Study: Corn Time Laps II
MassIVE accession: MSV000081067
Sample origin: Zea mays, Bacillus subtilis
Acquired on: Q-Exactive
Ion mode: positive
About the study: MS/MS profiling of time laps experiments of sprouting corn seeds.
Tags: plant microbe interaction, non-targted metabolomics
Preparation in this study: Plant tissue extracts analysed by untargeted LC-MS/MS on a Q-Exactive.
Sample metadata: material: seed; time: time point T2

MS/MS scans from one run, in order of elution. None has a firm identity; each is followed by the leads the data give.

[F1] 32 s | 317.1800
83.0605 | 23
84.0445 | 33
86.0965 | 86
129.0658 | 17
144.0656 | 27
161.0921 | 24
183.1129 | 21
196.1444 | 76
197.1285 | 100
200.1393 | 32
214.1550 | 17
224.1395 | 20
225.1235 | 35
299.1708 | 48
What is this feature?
Tentatively Gln-Leu-Gly, CC(C)CC(NC(=O)C(N)CCC(N)=O)C(=O)NCC(=O)O or a related isomer (C13H24N4O5, [M+H]+). Class: Polypeptides. Confidence 0.50.
Peaks:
  299.1708 = C13H23N4O4+ (H2O lost)
  225.1235 = C11H17N2O3+ (C2H8N2O2 lost)
  224.1395 = C11H18N3O2+ (C2H7NO3 lost)
  214.1550 = C10H20N3O2+ (C3H5NO3 lost)
  200.1393 = C9H18N3O2+ (C4H7NO3 lost)
  197.1285 = C10H17N2O2+ (C3H8N2O3 lost)
  196.1444 = C10H18N3O+ (C3H7NO4 lost)
  183.1129 = C9H15N2O2+ (C4H10N2O3 lost)
  161.0921 = C6H13N2O3+ (C7H12N2O2 lost)
  144.0656 = C6H10NO3+ (C7H15N3O2 lost)
  129.0658 = C5H9N2O2+ (C8H16N2O3 lost)
  86.0965 = C5H12N+
  84.0445 = C4H6NO+
  83.0605 = C4H7N2+
Possible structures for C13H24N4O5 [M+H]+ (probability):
  Gln-Leu-Gly, CC(C)CC(NC(=O)C(N)CCC(N)=O)C(=O)NCC(=O)O: 0.26
  not listed: 0.74

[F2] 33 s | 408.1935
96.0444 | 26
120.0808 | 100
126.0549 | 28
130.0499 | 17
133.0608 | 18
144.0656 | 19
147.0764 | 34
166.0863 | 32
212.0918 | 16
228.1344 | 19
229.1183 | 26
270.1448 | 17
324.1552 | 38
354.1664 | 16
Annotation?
Low-mass fragments fit 147.0764 C5H11N2O3+, 144.0656 C6H10NO3+, 130.0499 C5H8NO3+, 120.0808 C8H10N+. Possible markers: 120.0808 (phenylalanine immonium). No confident formula. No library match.

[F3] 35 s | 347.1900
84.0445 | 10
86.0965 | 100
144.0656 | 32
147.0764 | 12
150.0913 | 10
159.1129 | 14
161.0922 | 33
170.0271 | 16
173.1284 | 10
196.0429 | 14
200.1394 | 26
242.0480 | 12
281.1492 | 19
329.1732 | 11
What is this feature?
Low-mass fragments fit 147.0764 C5H11N2O3+, 144.0656 C6H10NO3+, 86.0965 C5H12N+, 84.0445 C4H6NO+. Possible markers: 86.0965 (leucine or isoleucine immonium). No confident formula. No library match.

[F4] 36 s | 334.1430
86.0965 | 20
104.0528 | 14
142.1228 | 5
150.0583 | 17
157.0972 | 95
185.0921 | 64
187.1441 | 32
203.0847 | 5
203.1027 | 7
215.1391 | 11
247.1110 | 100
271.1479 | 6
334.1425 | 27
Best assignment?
Tentatively Ser-Pro-Met, CSCCC(NC(=O)C1CCCN1C(=O)C(N)CO)C(=O)O or a related isomer (C13H23N3O5S, [M+H]+). Class: Carboxylic acids and derivatives. Confidence 0.51.
Peaks:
  334.1425 = C13H24N3O5S+ precursor
  247.1110 = C10H19N2O3S+ (C3H5NO2 lost)
  215.1391 = C10H19N2O3+ (C3H5NO2S lost)
  203.1027 = C8H15N2O4+ (C5H9NOS lost)
  203.0847 = C8H15N2O2S+ (C5H9NO3 lost)
  187.1441 = C9H19N2O2+ (C4H5NO3S lost)
  185.0921 = C8H13N2O3+ (C5H11NO2S lost)
  157.0972 = C7H13N2O2+ (C6H11NO3S lost)
  150.0583 = C5H12NO2S+ (C8H12N2O3 lost)
  142.1228 = C8H16NO+ (C5H8N2O4S lost)
  104.0528 = C4H10NS+
  86.0965 = C5H12N+
Possible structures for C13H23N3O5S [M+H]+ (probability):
  Ser-Pro-Met, CSCCC(NC(=O)C1CCCN1C(=O)C(N)CO)C(=O)O: 0.38
  not listed: 0.62

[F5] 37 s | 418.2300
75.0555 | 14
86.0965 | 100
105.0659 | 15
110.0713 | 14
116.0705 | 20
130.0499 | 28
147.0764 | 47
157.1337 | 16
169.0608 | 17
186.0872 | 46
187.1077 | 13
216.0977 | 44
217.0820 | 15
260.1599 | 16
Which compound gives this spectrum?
Ion formula probably C17H32N5O7+. Confidence 0.72.
Peaks:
  260.1599 = C11H22N3O4+ (C6H10N2O3 lost)
  217.0820 = C8H13N2O5+
  216.0977 = C8H14N3O4+
  187.1077 = C8H15N2O3+
  186.0872 = C7H12N3O3+
  169.0608 = C7H9N2O3+
  157.1337 = C8H17N2O+
  147.0764 = C5H11N2O3+
  130.0499 = C5H8NO3+
  116.0705 = C5H10NO2+
  110.0713 = C5H8N3+
  105.0659 = C3H9N2O2+
  86.0965 = C5H12N+
  75.0555 = C2H7N2O+
Possible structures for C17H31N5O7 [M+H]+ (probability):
  CCC(C)C(N)C(=O)NC(C)C(=O)NC(CO)C(=O)NCC(=O)NC(C)C(=O)O: 0.15
  CCC(C)C(N)C(=O)NC(C)C(=O)NC(CO)C(=O)NC(CCC(N)=O)C(=O)O (in silico): 0.03
  not listed: 0.82

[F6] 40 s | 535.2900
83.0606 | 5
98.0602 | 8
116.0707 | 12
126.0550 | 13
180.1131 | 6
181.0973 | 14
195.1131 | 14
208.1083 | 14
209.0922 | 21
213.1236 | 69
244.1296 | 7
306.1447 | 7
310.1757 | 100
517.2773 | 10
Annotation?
Ion formula probably C25H39N6O7+. Another ion of the same compound would help confirm this. Confidence 0.62.
Peaks:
  517.2773 = C25H37N6O6+ (H2O lost)
  310.1757 = C15H24N3O4+
  306.1447 = C15H20N3O4+
  244.1296 = C10H18N3O4+
  213.1236 = C10H17N2O3+
  209.0922 = C10H13N2O3+
  208.1083 = C10H14N3O2+
  195.1131 = C10H15N2O2+
  181.0973 = C9H13N2O2+
  180.1131 = C9H14N3O+
  126.0550 = C6H8NO2+
  116.0707 = C5H10NO2+
  98.0602 = C5H8NO+
  83.0606 = C4H7N2+

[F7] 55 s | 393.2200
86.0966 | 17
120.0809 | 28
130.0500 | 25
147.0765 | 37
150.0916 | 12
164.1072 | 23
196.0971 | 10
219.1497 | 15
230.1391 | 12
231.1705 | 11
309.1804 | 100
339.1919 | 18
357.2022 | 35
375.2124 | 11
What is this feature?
Low-mass fragments fit 130.0500 C5H8NO3+, 120.0809 C8H10N+, 86.0966 C5H12N+. Possible markers: 120.0809 (phenylalanine immonium), 86.0966 (leucine or isoleucine immonium). No confident formula. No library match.

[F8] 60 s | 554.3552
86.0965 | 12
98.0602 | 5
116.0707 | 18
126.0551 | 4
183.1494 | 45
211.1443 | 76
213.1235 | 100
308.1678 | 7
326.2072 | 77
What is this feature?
Ion formula probably C27H48N5O7+. Confidence 0.51.
Peaks:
  326.2072 = C16H28N3O4+
  213.1235 = C10H17N2O3+
  211.1443 = C11H19N2O2+
  183.1494 = C10H19N2O+
  126.0551 = C6H8NO2+
  116.0707 = C5H10NO2+
  98.0602 = C5H8NO+
  86.0965 = C5H12N+

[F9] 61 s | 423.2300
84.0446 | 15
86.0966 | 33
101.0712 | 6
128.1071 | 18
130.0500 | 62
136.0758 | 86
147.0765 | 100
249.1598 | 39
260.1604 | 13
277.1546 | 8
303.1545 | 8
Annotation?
Low-mass fragments fit 130.0500 C5H8NO3+, 101.0712 C4H9N2O+, 86.0966 C5H12N+, 84.0446 C4H6NO+. Possible markers: 86.0966 (leucine or isoleucine immonium), 84.0446 (glutamate or glutamine fragment). Candidate ion formulas, none certain: C22H35N2O4S+ (score 0.16, explains 100%). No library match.

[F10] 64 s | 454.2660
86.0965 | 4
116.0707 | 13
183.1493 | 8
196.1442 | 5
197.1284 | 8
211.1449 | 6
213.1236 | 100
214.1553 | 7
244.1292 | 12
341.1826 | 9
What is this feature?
Low-mass fragments fit 116.0707 C5H10NO2+. No confident formula. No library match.

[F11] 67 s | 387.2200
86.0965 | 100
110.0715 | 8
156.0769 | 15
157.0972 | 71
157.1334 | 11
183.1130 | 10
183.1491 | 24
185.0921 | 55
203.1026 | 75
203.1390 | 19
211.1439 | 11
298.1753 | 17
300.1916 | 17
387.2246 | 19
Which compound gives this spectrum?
Ion formula probably C17H31N4O6+. Confidence 0.79.
Peaks:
  387.2246 = C17H31N4O6+ precursor
  300.1916 = C14H26N3O4+ (C3H5NO2 lost)
  298.1753 = C14H24N3O4+ (C3H7NO2 lost)
  211.1439 = C11H19N2O2+ (C6H12N2O4 lost)
  203.1390 = C9H19N2O3+ (C8H12N2O3 lost)
  203.1026 = C8H15N2O4+ (C9H16N2O2 lost)
  185.0921 = C8H13N2O3+
  183.1491 = C10H19N2O+
  183.1130 = C9H15N2O2+
  157.1334 = C8H17N2O+
  157.0972 = C7H13N2O2+
  156.0769 = C6H10N3O2+
  110.0715 = C5H8N3+
  86.0965 = C5H12N+

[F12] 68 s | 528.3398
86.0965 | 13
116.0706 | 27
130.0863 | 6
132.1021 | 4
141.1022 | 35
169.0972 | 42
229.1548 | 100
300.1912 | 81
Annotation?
Low-mass fragments fit 116.0706 C5H10NO2+, 86.0965 C5H12N+. No confident formula. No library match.

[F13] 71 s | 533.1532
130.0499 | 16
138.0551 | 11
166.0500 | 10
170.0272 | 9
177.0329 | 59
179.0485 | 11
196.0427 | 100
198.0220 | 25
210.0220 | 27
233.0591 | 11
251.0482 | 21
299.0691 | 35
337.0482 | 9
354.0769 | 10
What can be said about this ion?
Likely formula C20H28N4O11S ([M+H]+, ion C20H29N4O11S+). Class: Carboxylic acids and derivatives. Confidence 0.81.
Peaks:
  337.0482 = C14H13N2O6S+ (C6H16N2O5 lost)
  299.0691 = C12H15N2O5S+
  210.0220 = C9H8NO3S+
  198.0220 = C8H8NO3S+
  196.0427 = C9H10NO2S+
  170.0272 = C7H8NO2S+
  166.0500 = C8H8NO3+
  138.0551 = C7H8NO2+
  130.0499 = C5H8NO3+

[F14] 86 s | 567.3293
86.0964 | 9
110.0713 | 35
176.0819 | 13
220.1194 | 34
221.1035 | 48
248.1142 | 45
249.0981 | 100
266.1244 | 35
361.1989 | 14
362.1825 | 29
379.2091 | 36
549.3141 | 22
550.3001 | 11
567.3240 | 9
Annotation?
Low-mass fragments fit 86.0964 C5H12N+. No confident formula. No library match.

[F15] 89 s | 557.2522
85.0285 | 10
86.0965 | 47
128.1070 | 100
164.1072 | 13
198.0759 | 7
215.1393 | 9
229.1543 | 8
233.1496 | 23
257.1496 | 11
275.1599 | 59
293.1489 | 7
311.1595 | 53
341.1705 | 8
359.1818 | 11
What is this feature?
Precursor loses C12H20O10 to 233.1496. Low-mass fragments fit 86.0965 C5H12N+, 85.0285 C4H5O2+. Possible markers: 86.0965 (leucine or isoleucine immonium). Candidate ion formulas, none certain: C26H41N2O9S+ (score 0.24, explains 100%). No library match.

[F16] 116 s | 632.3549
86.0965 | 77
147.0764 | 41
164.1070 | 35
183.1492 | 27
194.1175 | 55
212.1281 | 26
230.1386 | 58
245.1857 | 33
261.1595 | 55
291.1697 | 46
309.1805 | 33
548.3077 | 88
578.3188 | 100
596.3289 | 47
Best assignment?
Low-mass fragments fit 86.0965 C5H12N+. Possible markers: 86.0965 (leucine or isoleucine immonium). Candidate ion formulas, none certain: C33H50N3O9+ (score 0.12, explains 94%). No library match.

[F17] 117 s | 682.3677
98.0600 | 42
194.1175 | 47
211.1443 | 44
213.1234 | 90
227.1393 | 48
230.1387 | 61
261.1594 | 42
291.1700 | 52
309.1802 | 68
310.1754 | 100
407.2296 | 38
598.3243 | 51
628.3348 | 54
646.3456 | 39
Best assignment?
Precursor loses 2 H2O to 646.3456, 3 H2O to 628.3348. No confident formula. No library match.

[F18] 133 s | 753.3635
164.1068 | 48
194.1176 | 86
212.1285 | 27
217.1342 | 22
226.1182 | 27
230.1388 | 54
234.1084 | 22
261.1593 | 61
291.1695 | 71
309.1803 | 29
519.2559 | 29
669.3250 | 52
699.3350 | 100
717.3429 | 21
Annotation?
Precursor loses 2 H2O to 717.3429, 3 H2O to 699.3350. No confident formula. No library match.

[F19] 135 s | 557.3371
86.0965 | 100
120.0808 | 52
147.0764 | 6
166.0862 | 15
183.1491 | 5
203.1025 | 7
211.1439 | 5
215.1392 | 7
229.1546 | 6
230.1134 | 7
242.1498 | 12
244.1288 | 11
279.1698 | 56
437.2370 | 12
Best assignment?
The ion at 279.1698 would be the monomer if this is a proton-bound dimer. Low-mass fragments fit 120.0808 C8H10N+, 86.0965 C5H12N+. Possible markers: 120.0808 (phenylalanine immonium), 86.0965 (leucine or isoleucine immonium). No confident formula. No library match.

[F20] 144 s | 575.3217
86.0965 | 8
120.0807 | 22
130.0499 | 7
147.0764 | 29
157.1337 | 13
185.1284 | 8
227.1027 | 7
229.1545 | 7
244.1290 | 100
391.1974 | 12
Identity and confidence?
Low-mass fragments fit 130.0499 C5H8NO3+, 120.0807 C8H10N+, 86.0965 C5H12N+. Possible markers: 120.0807 (phenylalanine immonium). No confident formula. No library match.

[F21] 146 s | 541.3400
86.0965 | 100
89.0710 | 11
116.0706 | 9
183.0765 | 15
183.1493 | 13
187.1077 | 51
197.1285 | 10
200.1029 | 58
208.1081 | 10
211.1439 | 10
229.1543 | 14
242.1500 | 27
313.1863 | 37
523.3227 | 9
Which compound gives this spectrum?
Low-mass fragments fit 116.0706 C5H10NO2+, 89.0710 C3H9N2O+, 86.0965 C5H12N+. Possible markers: 86.0965 (leucine or isoleucine immonium). No confident formula. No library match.

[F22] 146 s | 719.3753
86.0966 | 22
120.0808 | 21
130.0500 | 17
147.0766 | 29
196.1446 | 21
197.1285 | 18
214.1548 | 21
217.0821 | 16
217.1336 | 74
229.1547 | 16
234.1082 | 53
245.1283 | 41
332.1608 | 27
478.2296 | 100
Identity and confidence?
Low-mass fragments fit 130.0500 C5H8NO3+, 120.0808 C8H10N+, 86.0966 C5H12N+. Possible markers: 120.0808 (phenylalanine immonium), 86.0966 (leucine or isoleucine immonium). Candidate ion formulas, none certain: C37H55N2O12+ (score 0.13, explains 95%). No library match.

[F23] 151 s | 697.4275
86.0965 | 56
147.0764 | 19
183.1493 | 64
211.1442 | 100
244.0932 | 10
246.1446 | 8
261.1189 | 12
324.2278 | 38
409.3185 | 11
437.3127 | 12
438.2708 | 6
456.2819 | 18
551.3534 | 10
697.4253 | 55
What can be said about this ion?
Likely formula C32H56N8O9 ([M+H]+, ion C32H57N8O9+). Confidence 0.90.
Peaks:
  697.4253 = C32H57N8O9+ precursor
  456.2819 = C21H38N5O6+
  324.2278 = C17H30N3O3+
  261.1189 = C9H17N4O5+
  211.1442 = C11H19N2O2+
  183.1493 = C10H19N2O+
  147.0764 = C5H11N2O3+
  86.0965 = C5H12N+

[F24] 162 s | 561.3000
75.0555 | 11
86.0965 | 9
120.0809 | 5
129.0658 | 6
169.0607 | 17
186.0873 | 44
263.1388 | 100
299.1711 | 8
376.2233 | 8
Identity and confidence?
Likely formula C27H40N6O7 ([M+H]+, ion C27H41N6O7+). Confidence 0.81.
Peaks:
  376.2233 = C20H30N3O4+ (C7H11N3O3 lost)
  299.1711 = C13H23N4O4+
  263.1388 = C14H19N2O3+
  186.0873 = C7H12N3O3+
  169.0607 = C7H9N2O3+
  129.0658 = C5H9N2O2+
  120.0809 = C8H10N+
  86.0965 = C5H12N+
  75.0555 = C2H7N2O+

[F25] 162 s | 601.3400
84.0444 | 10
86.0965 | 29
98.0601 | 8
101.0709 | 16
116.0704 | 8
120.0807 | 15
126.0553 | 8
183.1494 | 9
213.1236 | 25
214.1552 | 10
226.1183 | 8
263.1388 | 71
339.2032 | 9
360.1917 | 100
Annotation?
Ion formula probably C28H49N4O10+. A better scan would help confirm this. Confidence 0.52.
Peaks:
  263.1388 = C14H19N2O3+
  226.1183 = C10H16N3O3+
  214.1552 = C10H20N3O2+
  213.1236 = C10H17N2O3+
  183.1494 = C10H19N2O+
  126.0553 = C6H8NO2+
  120.0807 = C8H10N+
  116.0704 = C5H10NO2+
  101.0709 = C4H9N2O+
  98.0601 = C5H8NO+
  86.0965 = C5H12N+
  84.0444 = C4H6NO+

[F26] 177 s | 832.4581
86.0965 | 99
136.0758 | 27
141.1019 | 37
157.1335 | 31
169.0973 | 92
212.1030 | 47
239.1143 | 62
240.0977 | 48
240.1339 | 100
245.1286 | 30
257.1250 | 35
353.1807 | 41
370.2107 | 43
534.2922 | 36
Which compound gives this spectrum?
Low-mass fragments fit 86.0965 C5H12N+. Possible markers: 86.0965 (leucine or isoleucine immonium). No confident formula. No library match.

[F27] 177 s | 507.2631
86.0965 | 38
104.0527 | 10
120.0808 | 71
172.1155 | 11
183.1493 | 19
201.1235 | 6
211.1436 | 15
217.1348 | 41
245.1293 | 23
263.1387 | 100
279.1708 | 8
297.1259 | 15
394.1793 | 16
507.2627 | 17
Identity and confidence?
Low-mass fragments fit 120.0808 C8H10N+, 86.0965 C5H12N+. Possible markers: 120.0808 (phenylalanine immonium), 86.0965 (leucine or isoleucine immonium). No confident formula. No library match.

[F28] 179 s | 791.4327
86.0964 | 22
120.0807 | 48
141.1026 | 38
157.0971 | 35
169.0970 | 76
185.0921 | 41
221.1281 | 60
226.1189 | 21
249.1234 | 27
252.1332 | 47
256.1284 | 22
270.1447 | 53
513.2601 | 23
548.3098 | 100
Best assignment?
Low-mass fragments fit 120.0807 C8H10N+, 86.0964 C5H12N+. Possible markers: 120.0807 (phenylalanine immonium), 86.0964 (leucine or isoleucine immonium). No confident formula. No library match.

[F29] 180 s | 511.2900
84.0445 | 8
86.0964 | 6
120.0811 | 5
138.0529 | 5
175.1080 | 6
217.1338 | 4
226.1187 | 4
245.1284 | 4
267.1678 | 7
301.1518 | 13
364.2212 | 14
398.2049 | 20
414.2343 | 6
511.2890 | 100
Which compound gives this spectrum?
Likely formula C26H40N4O5 ([M+Na]+, ion C26H40N4NaO5+). Another ion of the same compound would help confirm this. Confidence 0.73.
Peaks:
  511.2890 = C26H40N4NaO5+ precursor
  414.2343 = C21H33N3NaO4+ (C5H7NO lost)
  245.1284 = C14H17N2O2+
  226.1187 = C10H16N3O3+
  217.1338 = C13H17N2O+
  175.1080 = C7H15N2O3+
  138.0529 = C5H9NNaO2+
  120.0811 = C8H10N+
  86.0964 = C5H12N+
  84.0445 = C4H6NO+
